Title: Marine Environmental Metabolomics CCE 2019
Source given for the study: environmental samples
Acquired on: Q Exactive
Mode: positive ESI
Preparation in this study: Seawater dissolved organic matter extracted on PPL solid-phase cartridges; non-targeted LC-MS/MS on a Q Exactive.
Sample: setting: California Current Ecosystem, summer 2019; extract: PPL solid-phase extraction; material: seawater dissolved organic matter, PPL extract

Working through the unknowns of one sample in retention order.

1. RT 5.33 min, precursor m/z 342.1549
pico m/z 201.091, int. 27 = C13H13O2+; pico m/z 219.102, int. 35 = C13H15O3+; pico m/z 233.117, int. 31; pico m/z 247.096, int. 43; pico m/z 261.112, int. 53 = C15H17O4+ (CH7NO3 lost); pico m/z 261.148, int. 33; pico m/z 264.124, int. 23 = C14H18NO4+ (C2H6O3 lost); pico m/z 265.107, int. 28 = C14H17O5+ (C2H7NO2 lost); pico m/z 275.092, int. 25 = C15H15O5+ (CH9NO2 lost); pico m/z 279.123, int. 72 = C15H19O5+ (CH5NO2 lost); pico m/z 289.107, int. 36 = C16H17O5+ (2 H2O + NH3 lost); pico m/z 289.143, int. 47; pico m/z 293.102, int. 33 = C15H17O6+ (CH7NO lost); pico m/z 307.118, int. 100; pico m/z 307.154, int. 72; pico m/z 310.128, int. 38; pico m/z 325.128, int. 86; pico m/z 325.165, int. 42
Call: Composition C16H24NO7+; not identified further. Confidence 1.00.

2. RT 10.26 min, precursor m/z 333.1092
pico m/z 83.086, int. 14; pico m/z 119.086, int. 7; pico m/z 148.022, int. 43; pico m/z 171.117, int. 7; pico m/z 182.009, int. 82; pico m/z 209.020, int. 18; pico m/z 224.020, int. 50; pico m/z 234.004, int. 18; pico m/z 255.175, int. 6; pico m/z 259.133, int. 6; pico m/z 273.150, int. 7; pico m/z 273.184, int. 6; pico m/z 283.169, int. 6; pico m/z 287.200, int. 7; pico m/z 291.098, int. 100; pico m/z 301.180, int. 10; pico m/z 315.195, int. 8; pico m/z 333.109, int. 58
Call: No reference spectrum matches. Candidate ion formulas, none certain: C16H17N2O6+ 0.09. By mass alone: 171.117 C13H15+, 119.086 C9H11+, 83.086 C6H11+.

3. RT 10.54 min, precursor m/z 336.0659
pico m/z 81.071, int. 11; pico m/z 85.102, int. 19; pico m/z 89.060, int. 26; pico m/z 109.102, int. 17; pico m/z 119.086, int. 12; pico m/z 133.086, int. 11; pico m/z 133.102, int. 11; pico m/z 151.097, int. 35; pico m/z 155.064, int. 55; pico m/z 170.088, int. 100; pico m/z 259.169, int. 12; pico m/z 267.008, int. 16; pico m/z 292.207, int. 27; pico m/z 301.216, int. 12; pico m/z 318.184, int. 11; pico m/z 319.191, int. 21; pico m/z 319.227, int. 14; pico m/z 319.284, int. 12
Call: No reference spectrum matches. Formula: undetermined. By mass alone: 133.102 C10H13+, 133.086 C6H13O3+, 119.086 C9H11+, 109.102 C8H13+, 89.060 C4H9O2+, 85.102 C6H13+, 81.071 C6H9+. Possible markers: 89.060 (polyethylene glycol unit).

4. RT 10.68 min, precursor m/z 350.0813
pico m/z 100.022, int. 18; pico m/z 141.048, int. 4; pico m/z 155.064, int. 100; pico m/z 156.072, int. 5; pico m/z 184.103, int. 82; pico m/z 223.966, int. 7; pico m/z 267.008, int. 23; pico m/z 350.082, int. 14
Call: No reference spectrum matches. Candidate ion formulas, none certain: C15H16N3O5S+ 0.38.

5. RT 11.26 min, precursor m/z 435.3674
pico m/z 81.071, int. 16 = C6H9+; pico m/z 83.086, int. 7 = C6H11+; pico m/z 85.102, int. 13 = C6H13+; pico m/z 89.060, int. 100; pico m/z 95.086, int. 15 = C7H11+; pico m/z 105.070, int. 8 = C8H9+; pico m/z 109.102, int. 17 = C8H13+; pico m/z 119.086, int. 6 = C9H11+; pico m/z 121.102, int. 8 = C9H13+; pico m/z 133.086, int. 39; pico m/z 133.101, int. 8 = C10H13+; pico m/z 151.097, int. 7 = C6H15O4+; pico m/z 154.123, int. 16; pico m/z 171.150, int. 11; pico m/z 177.113, int. 7; pico m/z 195.122, int. 10; pico m/z 239.149, int. 6 = C10H23O6+; pico m/z 265.159, int. 8
Call: [M+H]+ of C24H50O6; a weak lead is CCCCCCCCCCCCCCOCCOCCOCCOCCOCCO or something close to it. Likely class: Organooxygen compounds. Confidence 0.50.
Candidates for C24H50O6 [M+H]+, with the chance of each: CCCCCCCCCCCCCCOCCOCCOCCOCCOCCO 50%; other 50%
